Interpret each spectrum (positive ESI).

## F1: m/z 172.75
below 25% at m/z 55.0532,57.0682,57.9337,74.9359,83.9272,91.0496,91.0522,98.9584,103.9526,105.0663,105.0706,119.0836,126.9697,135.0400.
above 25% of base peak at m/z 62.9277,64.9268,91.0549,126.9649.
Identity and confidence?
Unassigned. Retention 32.4 min.

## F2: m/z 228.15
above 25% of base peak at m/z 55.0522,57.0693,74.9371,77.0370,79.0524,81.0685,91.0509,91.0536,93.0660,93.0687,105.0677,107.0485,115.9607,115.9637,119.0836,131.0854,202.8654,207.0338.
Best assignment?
Small ions: 131.0854 C10H11+. Retention 32.4 min.

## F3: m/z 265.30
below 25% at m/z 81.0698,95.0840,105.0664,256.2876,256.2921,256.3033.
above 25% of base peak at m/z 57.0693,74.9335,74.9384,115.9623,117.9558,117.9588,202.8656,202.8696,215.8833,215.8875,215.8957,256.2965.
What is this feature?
Not annotated. Retention 32.3 min.

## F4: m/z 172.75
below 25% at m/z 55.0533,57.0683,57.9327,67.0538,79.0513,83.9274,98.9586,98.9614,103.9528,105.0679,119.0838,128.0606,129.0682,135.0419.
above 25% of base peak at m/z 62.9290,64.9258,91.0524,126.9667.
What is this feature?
Not annotated. Retention 32.4 min.

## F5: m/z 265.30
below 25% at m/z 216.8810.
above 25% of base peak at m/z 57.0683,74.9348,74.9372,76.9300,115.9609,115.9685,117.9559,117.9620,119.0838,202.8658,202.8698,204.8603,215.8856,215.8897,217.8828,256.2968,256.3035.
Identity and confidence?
Not annotated. Retention 32.4 min.

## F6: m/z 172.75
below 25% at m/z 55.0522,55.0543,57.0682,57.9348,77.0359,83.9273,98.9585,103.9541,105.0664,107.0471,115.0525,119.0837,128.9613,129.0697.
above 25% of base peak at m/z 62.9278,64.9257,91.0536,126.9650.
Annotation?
Unassigned. Retention 32.4 min.

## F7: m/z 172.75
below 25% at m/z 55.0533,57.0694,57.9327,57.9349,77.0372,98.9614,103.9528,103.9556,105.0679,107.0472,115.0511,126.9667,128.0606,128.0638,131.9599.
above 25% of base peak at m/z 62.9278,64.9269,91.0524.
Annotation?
Not annotated. Retention 32.4 min.

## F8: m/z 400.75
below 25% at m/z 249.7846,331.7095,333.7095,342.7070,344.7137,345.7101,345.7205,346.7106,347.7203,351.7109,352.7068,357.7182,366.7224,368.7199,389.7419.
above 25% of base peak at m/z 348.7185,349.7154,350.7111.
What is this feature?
Reads as inorganic or metal-containing ion. Retention 32.4 min.

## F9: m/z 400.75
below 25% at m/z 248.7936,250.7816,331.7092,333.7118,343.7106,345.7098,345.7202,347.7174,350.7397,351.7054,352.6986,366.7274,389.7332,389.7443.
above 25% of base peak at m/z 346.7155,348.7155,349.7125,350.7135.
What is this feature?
Reads as inorganic or metal-containing ion. Retention 32.4 min.

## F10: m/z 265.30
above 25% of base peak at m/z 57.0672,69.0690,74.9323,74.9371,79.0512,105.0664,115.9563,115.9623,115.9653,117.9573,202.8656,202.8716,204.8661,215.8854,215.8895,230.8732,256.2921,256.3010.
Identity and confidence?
Not annotated. Retention 32.4 min.

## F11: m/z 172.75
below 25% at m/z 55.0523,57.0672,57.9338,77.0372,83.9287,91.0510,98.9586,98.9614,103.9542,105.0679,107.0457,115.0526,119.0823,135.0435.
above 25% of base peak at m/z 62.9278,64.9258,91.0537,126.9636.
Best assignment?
No annotation. Retention 32.4 min.

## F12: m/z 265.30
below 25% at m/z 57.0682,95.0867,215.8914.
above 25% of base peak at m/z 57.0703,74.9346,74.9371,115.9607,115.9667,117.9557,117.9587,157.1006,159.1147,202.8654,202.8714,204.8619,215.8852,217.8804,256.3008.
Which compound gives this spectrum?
Small ions: 57.0703 C4H9+. Retention 32.4 min.

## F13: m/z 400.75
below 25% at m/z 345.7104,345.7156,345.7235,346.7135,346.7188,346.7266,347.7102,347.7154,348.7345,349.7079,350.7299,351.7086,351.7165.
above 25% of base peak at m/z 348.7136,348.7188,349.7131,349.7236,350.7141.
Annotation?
Reads as inorganic or metal-containing ion. Retention 32.4 min.

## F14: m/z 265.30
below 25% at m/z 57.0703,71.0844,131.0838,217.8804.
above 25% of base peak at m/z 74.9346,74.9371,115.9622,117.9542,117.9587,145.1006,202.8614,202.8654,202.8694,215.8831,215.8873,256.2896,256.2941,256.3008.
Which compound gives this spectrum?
Small ions: 57.0703 C4H9+. Retention 32.4 min.

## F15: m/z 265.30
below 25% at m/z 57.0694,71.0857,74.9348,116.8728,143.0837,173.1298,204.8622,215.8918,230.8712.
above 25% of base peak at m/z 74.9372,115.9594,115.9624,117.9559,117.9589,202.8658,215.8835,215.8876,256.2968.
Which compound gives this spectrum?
Not annotated. Retention 32.4 min.

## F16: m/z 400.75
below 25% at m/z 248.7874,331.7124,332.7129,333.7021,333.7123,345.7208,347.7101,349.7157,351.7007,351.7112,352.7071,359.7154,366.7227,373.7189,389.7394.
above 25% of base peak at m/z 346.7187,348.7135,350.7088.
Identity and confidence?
Reads as inorganic or metal-containing ion. Retention 32.4 min.

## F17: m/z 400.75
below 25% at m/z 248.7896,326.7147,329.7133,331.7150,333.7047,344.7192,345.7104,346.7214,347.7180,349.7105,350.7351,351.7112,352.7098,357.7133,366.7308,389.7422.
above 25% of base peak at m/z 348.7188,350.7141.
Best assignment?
Reads as inorganic or metal-containing ion. Retention 32.4 min.

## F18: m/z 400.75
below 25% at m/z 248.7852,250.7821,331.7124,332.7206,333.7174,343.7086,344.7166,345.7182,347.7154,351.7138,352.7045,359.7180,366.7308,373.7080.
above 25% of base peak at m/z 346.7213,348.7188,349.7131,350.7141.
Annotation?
Reads as inorganic or metal-containing ion. Retention 32.4 min.

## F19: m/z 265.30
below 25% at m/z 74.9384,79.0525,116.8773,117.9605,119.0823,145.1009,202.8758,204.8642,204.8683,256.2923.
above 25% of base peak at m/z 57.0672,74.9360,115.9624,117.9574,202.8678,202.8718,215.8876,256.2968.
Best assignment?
No annotation. Retention 32.4 min.

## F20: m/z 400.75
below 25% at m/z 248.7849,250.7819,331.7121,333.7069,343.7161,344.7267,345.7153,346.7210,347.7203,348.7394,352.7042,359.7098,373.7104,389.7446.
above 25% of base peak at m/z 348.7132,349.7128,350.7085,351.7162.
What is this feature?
Reads as inorganic or metal-containing ion. Retention 32.4 min.

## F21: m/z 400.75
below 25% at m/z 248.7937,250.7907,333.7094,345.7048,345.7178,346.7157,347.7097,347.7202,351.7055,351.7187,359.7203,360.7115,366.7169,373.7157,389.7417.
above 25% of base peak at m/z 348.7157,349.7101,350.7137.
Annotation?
Reads as inorganic or metal-containing ion. A better scan would help confirm this. Retention 32.3 min.

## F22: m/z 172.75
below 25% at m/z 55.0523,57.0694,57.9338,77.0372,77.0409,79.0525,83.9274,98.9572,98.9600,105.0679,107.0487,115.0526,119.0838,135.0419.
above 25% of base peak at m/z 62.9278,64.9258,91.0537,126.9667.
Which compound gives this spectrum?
No confident match or formula. Retention 32.4 min.

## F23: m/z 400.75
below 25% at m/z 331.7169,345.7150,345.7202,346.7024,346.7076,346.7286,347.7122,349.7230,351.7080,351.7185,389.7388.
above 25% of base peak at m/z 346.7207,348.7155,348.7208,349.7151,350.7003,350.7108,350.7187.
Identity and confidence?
Reads as inorganic or metal-containing ion. Retention 32.4 min.

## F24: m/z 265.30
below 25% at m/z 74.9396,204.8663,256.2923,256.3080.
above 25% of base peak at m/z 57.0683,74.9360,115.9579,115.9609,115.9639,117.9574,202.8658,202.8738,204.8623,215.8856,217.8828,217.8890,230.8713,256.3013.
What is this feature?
Unknown. Retention 32.4 min.

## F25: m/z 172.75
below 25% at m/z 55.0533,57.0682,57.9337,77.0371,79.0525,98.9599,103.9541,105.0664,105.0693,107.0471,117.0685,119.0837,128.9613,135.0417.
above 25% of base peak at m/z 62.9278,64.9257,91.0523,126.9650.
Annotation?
No confident match or formula. Retention 32.3 min.

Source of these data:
Study organism: Water
Preparation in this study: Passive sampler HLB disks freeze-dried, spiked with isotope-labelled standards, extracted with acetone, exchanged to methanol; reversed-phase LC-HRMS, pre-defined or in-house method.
Material: drinking water passive sampler extract
Method: in-house method, reversed-phase LC-HRMS
Repository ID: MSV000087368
